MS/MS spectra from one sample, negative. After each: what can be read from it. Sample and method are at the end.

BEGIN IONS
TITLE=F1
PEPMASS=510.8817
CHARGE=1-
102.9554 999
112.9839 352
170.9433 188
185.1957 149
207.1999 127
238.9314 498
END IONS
Likely inorganic or metal-containing ion. Eluted at 17.9 min. Collision energy 25.

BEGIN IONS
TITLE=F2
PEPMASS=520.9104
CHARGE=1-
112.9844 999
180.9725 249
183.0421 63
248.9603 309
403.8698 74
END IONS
Likely inorganic or metal-containing ion. Eluted at 17.9 min. Collision energy 25.

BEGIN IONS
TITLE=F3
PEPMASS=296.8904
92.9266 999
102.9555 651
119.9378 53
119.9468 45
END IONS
Likely inorganic or metal-containing ion. Eluted at 17.9 min. Collision energy 25.

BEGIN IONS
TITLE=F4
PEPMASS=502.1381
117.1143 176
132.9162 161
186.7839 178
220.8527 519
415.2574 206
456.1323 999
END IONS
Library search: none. No confident formula. Precursor loses CH2O2 to 456.1323. Eluted at 17.8 min. Collision energy 25.

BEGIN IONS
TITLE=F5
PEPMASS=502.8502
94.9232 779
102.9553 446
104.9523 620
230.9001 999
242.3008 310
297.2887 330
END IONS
Likely inorganic or metal-containing ion. Eluted at 18.0 min. Collision energy 25.

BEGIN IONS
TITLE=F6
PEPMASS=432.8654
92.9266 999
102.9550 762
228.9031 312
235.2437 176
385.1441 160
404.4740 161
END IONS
Likely inorganic or metal-containing ion. Eluted at 18.0 min. Collision energy 25.

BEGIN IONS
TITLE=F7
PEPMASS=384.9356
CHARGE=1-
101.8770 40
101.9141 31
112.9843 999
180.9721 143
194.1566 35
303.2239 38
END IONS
Likely inorganic or metal-containing ion. Eluted at 18.0 min. Collision energy 25.

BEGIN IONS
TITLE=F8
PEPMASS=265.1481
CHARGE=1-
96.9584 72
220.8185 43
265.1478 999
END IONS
Composition C12H25O4S-; not identified further. This scan alone may not settle the call. Eluted at 17.9 min. Collision energy 25.

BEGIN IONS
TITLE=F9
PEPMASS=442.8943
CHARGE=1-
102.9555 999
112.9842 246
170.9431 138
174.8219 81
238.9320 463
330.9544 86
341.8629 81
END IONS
Likely inorganic or metal-containing ion. Eluted at 17.9 min. Collision energy 25.

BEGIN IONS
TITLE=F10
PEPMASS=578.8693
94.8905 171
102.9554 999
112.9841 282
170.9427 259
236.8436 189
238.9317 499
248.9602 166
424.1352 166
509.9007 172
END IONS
Likely inorganic or metal-containing ion. Eluted at 17.9 min. Collision energy 25.

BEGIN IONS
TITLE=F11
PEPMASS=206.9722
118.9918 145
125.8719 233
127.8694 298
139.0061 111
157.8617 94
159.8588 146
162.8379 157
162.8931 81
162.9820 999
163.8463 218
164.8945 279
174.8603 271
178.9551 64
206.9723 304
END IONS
Likely inorganic or metal-containing ion. Eluted at 17.8 min. Collision energy 25.

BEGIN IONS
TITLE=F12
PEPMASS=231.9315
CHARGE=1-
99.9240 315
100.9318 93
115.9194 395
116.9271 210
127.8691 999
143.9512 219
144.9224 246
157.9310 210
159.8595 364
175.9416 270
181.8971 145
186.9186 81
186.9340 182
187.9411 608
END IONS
Likely inorganic or metal-containing ion. Eluted at 18.0 min. Collision energy 25.

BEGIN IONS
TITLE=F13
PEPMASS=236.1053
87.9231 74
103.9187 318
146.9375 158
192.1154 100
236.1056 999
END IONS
Likely inorganic or metal-containing ion. The spectrum may be mixed. Eluted at 17.9 min. Collision energy 25.

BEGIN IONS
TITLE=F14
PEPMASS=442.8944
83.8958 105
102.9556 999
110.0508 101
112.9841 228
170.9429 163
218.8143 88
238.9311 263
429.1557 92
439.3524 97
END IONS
Likely inorganic or metal-containing ion. Eluted at 18.0 min. Collision energy 25.

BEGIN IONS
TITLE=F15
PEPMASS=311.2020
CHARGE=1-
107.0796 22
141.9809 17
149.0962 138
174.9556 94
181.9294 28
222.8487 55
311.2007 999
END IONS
Likely formula C21H28O2 ([M-H]-, ion C21H27O2-). Eluted at 18.0 min. Collision energy 25.

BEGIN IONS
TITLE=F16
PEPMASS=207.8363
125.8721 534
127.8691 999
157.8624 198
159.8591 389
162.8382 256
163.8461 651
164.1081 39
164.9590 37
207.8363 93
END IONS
Likely inorganic or metal-containing ion. Eluted at 17.9 min. Collision energy 25.

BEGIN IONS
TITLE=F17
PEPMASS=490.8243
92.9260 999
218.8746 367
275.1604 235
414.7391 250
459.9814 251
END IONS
Likely inorganic or metal-containing ion. Eluted at 17.9 min. Collision energy 25.

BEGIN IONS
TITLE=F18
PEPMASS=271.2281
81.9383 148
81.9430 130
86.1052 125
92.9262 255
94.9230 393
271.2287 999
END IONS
Ion formula probably C16H31O3-. Eluted at 17.9 min. Collision energy 25.

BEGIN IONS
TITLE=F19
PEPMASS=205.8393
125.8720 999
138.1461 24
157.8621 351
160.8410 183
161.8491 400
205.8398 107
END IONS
Likely inorganic or metal-containing ion. Eluted at 17.9 min. Collision energy 25.

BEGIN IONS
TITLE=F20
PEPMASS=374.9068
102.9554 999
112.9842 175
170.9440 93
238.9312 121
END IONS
Reads as salt cluster ion (C5H5O10ClNa5-). Eluted at 17.9 min. Collision energy 25.

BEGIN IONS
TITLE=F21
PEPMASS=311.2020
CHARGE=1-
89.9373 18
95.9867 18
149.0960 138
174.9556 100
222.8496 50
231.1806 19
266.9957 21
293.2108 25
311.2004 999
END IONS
Ion formula probably C21H27O2-. Eluted at 17.9 min. Collision energy 25.

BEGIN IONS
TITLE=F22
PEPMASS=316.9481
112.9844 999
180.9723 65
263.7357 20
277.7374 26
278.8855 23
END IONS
Likely inorganic or metal-containing ion. Eluted at 18.0 min. Collision energy 25.

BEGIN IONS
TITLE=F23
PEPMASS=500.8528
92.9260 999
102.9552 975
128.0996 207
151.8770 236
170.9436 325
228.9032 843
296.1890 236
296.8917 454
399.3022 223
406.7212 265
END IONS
Likely inorganic or metal-containing ion. Eluted at 17.9 min. Collision energy 25.

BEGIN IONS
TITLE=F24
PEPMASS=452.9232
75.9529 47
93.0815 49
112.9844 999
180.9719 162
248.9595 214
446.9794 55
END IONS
Likely inorganic or metal-containing ion. Eluted at 17.9 min. Collision energy 25.

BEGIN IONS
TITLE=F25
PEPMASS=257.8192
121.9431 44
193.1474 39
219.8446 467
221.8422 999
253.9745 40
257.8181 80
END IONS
Likely inorganic or metal-containing ion. Eluted at 17.9 min. Collision energy 25.

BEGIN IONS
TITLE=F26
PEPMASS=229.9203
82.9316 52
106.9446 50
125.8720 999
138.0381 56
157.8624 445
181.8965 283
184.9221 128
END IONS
Likely inorganic or metal-containing ion. Eluted at 17.9 min. Collision energy 25.

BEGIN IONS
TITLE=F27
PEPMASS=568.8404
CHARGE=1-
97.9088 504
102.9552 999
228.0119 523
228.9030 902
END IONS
Likely inorganic or metal-containing ion. Eluted at 17.8 min. Collision energy 25.

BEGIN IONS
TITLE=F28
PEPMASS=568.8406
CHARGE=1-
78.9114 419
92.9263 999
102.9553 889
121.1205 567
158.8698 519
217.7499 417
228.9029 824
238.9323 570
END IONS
Likely inorganic or metal-containing ion. Eluted at 18.0 min. Collision energy 25.

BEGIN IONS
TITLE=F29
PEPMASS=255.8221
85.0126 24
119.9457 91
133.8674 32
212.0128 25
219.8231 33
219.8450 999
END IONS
Likely inorganic or metal-containing ion. Eluted at 17.9 min. Collision energy 25.

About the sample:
Organism: Homo sapiens
Mass spectrometer: Thermo Q Exactive Orbitrap
This injection: genotype: STBD1 knockdown (shSTBD1); extract: methanol-chloroform lipid extraction; strain: RCC4; method: negative ion mode; medium: DMEM with 10% fetal bovine serum; material: renal cancer cells
Title: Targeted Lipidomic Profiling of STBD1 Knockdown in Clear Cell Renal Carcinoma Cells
